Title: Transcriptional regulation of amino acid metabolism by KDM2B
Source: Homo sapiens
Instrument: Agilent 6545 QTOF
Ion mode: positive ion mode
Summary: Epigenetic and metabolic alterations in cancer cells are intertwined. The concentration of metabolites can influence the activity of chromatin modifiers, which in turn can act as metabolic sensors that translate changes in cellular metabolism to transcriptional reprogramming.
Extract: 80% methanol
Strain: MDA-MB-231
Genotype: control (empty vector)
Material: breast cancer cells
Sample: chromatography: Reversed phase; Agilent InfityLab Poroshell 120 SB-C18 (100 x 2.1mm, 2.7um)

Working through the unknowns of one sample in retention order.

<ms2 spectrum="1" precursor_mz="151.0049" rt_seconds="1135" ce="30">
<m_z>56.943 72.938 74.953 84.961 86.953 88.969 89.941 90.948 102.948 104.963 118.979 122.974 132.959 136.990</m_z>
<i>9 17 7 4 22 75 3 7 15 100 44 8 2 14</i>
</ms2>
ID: Likely inorganic or metal-containing ion. Confidence 0.80.

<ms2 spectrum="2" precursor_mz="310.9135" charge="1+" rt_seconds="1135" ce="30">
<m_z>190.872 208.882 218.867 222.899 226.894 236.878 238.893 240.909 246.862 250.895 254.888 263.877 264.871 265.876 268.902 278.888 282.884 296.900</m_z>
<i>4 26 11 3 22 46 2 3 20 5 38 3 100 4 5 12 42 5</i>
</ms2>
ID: Likely inorganic or metal-containing ion. Confidence 0.80.

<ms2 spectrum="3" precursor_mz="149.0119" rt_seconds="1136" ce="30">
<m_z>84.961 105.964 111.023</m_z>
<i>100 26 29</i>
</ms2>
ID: Likely inorganic or metal-containing ion. This scan alone may not settle the call. Confidence 0.78.

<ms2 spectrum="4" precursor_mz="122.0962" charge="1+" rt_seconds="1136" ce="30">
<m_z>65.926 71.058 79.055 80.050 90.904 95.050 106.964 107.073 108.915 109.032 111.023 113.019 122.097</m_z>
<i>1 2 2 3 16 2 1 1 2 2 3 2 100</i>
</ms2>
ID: C8H12N+; most likely C8H11N as [M+H]+. No structure assigned.

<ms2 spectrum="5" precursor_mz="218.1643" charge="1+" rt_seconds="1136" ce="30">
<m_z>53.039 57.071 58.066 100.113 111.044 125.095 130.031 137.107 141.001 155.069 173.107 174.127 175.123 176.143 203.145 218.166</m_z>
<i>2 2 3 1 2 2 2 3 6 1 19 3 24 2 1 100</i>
<ion>"C4H5+" "C4H9+" "C3H8N+" "C6H14N+" "" "" "" "C8H13N2+" "" "" "C11H13N2+" "" "C11H15N2+" "" "" "precursor"</ion>
</ms2>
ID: Tentative composition C13H20N3+. Confidence 0.51.

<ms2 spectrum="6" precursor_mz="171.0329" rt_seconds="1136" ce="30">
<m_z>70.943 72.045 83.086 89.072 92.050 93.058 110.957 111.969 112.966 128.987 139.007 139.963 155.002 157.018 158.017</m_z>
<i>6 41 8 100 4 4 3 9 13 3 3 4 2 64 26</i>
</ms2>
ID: No confident formula. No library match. The spectrum may be mixed.

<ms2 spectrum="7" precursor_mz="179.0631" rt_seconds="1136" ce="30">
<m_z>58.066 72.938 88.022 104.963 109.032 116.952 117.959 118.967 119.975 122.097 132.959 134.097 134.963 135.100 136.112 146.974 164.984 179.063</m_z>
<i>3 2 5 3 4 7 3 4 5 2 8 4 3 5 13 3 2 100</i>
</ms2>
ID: No confident formula. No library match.

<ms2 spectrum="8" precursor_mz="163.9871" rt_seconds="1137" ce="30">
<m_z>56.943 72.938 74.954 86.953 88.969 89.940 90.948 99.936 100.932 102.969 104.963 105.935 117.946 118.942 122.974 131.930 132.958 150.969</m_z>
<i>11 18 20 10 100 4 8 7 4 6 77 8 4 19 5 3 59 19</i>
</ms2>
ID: Likely inorganic or metal-containing ion. Confidence 0.80.

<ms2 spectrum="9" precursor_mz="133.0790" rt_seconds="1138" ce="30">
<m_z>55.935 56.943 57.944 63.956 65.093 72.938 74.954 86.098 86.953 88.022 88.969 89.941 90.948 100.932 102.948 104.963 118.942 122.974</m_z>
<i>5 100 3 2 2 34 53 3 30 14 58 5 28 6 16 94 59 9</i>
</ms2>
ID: Likely inorganic or metal-containing ion. Confidence 0.80. The spectrum may be mixed.

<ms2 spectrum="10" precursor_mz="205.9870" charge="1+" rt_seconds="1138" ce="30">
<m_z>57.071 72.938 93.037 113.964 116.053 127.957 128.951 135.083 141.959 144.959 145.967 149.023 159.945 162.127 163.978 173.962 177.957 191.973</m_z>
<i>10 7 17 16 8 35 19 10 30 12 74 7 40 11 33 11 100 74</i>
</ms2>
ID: Likely inorganic or metal-containing ion. Confidence 0.80.

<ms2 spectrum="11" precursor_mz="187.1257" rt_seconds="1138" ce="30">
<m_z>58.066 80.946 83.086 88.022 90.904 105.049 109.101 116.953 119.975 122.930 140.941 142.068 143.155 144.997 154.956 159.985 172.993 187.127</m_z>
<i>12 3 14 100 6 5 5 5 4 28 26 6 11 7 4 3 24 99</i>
<ion>"C3H8N+" "" "C6H11+" "C3H6NS+" "" "C3H9N2S+" "C8H13+" "" "" "" "" "C7H12NS+" "C8H19N2+" "" "" "" "" "precursor"</ion>
</ms2>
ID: Tentatively 3-cyclohexyl-1,1-dimethylthiourea, CN(C)C(=S)NC1CCCCC1 (C9H18N2S, [M+H]+). Confidence 0.60.
Structure candidates for C9H18N2S [M+H]+, most likely first: 3-cyclohexyl-1,1-dimethylthiourea, CN(C)C(=S)NC1CCCCC1 60% | something else 40%

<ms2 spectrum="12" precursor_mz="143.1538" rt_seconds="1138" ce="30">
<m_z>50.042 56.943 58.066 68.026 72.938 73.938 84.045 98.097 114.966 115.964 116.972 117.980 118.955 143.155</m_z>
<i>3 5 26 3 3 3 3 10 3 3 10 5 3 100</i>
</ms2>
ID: The ion is C8H19N2+.

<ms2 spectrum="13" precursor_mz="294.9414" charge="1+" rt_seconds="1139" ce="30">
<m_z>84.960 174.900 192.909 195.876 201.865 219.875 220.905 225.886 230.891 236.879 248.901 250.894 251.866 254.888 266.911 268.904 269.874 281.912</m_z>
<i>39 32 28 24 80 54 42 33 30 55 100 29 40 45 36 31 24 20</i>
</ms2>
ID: Likely inorganic or metal-containing ion. Confidence 0.80.

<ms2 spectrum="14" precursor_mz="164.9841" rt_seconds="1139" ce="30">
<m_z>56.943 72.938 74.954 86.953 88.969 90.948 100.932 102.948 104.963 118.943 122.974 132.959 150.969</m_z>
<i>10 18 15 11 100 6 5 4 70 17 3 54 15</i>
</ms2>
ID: Likely inorganic or metal-containing ion. Confidence 0.80.

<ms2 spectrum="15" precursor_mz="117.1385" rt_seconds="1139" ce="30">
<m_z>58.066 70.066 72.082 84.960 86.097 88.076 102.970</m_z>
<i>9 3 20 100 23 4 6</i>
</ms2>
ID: The ion is C6H17N2+. This scan alone may not settle the call. Much of the strong signal is not assigned to this ion. The spectrum may be mixed.

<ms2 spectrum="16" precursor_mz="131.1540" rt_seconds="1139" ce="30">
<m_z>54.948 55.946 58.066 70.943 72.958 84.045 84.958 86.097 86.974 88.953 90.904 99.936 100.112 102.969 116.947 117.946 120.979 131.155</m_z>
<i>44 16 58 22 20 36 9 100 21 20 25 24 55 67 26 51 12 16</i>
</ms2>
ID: C7H19N2+; most likely C7H18N2 as [M+H]+. No structure assigned. Much of the strong signal is not assigned to this ion.

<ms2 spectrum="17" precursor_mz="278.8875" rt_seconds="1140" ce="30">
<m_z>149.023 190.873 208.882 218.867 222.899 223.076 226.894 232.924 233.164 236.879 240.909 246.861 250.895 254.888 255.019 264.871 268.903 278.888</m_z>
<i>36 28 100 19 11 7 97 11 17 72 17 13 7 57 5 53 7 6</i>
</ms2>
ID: Likely inorganic or metal-containing ion. Confidence 0.80.

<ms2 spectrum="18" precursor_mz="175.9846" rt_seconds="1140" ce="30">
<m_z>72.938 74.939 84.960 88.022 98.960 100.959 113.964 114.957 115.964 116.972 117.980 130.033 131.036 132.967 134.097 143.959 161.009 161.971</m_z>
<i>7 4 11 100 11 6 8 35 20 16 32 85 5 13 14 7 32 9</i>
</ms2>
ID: Likely inorganic or metal-containing ion. This scan alone may not settle the call. Confidence 0.78.

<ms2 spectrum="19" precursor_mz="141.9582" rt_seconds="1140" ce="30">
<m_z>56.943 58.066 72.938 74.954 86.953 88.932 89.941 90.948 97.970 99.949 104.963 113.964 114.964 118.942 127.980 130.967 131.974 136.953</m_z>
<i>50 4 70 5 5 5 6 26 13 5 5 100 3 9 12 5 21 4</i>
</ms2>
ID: Likely inorganic or metal-containing ion. Confidence 0.80.

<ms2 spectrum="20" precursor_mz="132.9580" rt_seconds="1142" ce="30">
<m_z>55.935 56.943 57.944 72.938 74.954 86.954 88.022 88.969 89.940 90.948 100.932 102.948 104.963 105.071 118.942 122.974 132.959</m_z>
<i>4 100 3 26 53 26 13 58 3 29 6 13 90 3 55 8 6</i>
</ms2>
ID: Likely inorganic or metal-containing ion. Confidence 0.80.

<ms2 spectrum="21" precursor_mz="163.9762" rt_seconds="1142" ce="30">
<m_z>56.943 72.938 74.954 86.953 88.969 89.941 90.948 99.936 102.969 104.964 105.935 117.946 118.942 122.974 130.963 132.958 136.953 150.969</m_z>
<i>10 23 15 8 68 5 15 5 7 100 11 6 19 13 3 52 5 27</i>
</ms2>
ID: Likely inorganic or metal-containing ion. Confidence 0.80.

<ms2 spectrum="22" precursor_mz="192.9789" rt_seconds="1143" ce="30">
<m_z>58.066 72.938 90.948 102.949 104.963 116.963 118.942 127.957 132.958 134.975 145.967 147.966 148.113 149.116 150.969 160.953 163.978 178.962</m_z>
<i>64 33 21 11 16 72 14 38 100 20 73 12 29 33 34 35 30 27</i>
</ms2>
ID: Likely inorganic or metal-containing ion. Confidence 0.80.

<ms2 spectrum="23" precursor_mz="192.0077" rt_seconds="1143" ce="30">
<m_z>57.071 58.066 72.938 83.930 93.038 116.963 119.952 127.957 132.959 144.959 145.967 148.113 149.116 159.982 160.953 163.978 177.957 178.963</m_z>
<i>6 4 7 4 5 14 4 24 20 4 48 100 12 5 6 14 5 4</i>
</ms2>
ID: Likely inorganic or metal-containing ion. Confidence 0.80.

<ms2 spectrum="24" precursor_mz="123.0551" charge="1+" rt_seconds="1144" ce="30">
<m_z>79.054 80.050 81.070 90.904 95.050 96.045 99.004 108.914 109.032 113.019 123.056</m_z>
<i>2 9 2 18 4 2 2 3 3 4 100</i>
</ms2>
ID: The ion is C6H7N2O+.

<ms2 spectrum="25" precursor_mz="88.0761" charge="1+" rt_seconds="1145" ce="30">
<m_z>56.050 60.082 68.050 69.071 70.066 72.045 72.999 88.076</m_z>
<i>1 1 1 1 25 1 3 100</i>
<ion>"C3H6N+" "" "" "" "C4H8N+" "" "" "precursor"</ion>
</ms2>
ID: The ion is C4H10NO+. Confidence 0.92.
Structure candidates, most likely first: Diethanolamine, OCCNCCO as [M+H-H2O]+ 28% | 1,2-dimethylaziridin-2-ol, CN1CC1(C)O as [M+H]+ 5% | 2-(1-Aziridinyl)ethanol, OCCN1CC1 as [M+H]+ 4% | something else 63%
